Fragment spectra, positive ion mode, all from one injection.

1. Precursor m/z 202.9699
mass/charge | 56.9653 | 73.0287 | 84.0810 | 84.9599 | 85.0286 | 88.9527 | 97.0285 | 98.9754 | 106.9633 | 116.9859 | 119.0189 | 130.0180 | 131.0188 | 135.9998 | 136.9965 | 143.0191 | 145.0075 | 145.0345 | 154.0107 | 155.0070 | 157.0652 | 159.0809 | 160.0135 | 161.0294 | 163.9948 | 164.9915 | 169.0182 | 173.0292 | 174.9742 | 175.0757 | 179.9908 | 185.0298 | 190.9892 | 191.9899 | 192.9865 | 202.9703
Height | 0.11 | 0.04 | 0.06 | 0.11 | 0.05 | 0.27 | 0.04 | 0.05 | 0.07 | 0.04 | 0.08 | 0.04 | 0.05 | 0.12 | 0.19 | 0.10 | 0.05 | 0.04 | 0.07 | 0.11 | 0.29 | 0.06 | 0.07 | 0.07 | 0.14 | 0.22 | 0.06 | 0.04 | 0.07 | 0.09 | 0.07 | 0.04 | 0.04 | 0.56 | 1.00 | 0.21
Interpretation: No formula scored well. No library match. Retention time: 0.2 min.

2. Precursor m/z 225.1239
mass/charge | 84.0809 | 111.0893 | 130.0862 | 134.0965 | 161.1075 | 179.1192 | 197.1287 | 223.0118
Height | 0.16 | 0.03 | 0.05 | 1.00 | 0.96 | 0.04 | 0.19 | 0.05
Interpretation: Tentatively 2-amino-6-(2-formylpyrrol-1-yl)hexanoic acid, NC(CCCCn1cccc1C=O)C(=O)O (C11H16N2O3, [M+H]+). Class: Carboxylic acids and derivatives. Retention time: 1.1 min.
Peak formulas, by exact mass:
  197.1287 = C10H17N2O2+ loss of CO
  161.1075 = C10H13N2+ loss of CH2O2 + H2O
  134.0965 = C9H12N+ loss of C2H5NO3
  130.0862 = C6H12NO2+ loss of C5H5NO
  84.0809 = C5H10N+
Candidates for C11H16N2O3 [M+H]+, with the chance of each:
  0.53 2-amino-6-(2-formylpyrrol-1-yl)hexanoic acid, NC(CCCCn1cccc1C=O)C(=O)O
  0.47 other

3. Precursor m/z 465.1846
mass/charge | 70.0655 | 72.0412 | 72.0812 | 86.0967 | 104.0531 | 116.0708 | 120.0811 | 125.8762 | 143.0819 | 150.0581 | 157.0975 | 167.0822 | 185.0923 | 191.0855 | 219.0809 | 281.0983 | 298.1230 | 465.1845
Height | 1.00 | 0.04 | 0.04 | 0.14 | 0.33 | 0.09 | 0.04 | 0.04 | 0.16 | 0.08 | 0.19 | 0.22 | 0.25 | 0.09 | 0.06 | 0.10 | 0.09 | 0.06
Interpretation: Best ion formula, uncertain: C18H33N4O6S2+. Retention time: 2.1 min.
Peak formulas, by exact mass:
  465.1845 = C18H33N4O6S2+ precursor
  298.1230 = C13H20N3O3S+
  281.0983 = C10H21N2O3S2+
  185.0923 = C8H13N2O3+
  167.0822 = C8H11N2O2+
  157.0975 = C7H13N2O2+
  150.0581 = C5H12NO2S+
  143.0819 = C6H11N2O2+
  116.0708 = C5H10NO2+
  104.0531 = C4H10NS+
  86.0967 = C5H12N+
  70.0655 = C4H8N+
Candidates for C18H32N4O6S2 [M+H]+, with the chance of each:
  0.07 CSCCC(NC(=O)C(CCSC)NC(=O)C(CO)NC(=O)C1CCCN1)C(=O)O (in silico)
  0.04 CSCCC(N)C(=O)N1CCCC1C(=O)NC(CO)C(=O)NC(CCSC)C(=O)O (in silico)
  0.89 other

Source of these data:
Organism: Mus musculus
Acquired on: Q Exactive
Extract: methanol-water (1:1)
Method: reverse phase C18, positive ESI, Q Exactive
Material: stomach
Title: ABX 3D Mouse Plates 1-16
